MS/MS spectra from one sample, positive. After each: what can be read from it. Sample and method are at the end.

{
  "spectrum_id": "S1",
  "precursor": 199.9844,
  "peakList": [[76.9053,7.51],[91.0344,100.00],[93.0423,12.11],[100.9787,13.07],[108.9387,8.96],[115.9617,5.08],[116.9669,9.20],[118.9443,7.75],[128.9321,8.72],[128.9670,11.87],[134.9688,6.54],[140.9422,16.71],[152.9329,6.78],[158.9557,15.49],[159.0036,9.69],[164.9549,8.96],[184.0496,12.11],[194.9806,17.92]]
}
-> Likely inorganic or metal-containing ion. Eluted at 2.8 min.

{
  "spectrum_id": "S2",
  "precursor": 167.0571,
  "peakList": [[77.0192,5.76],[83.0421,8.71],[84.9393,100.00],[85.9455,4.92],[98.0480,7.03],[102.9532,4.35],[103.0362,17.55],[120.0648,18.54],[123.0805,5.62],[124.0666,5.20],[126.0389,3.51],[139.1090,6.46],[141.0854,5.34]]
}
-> Unknown. Eluted at 3.6 min.

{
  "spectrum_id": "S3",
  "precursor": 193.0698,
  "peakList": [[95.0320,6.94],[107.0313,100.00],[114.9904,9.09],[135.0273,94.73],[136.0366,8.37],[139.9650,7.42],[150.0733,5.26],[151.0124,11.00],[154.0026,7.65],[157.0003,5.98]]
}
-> Tentative composition C6H10N4NaO2+. Eluted at 3.5 min.

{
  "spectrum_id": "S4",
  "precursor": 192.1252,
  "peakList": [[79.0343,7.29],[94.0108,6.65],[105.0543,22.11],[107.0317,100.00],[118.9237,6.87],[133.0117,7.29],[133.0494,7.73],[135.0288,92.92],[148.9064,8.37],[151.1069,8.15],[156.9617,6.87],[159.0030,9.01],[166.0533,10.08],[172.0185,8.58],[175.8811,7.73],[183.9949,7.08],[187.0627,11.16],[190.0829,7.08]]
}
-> No annotation. Eluted at 2.3 min.

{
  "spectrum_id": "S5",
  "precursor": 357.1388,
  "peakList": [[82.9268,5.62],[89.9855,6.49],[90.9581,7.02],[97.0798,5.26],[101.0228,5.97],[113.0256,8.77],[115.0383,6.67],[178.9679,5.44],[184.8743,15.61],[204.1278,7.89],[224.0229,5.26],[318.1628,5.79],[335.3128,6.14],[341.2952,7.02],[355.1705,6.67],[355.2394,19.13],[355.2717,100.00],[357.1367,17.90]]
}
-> Unknown. Eluted at 6.8 min.

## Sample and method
MS platform: maXis
Study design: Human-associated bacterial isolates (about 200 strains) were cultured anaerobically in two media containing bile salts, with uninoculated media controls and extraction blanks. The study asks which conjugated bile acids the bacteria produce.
Run type: blank
Method: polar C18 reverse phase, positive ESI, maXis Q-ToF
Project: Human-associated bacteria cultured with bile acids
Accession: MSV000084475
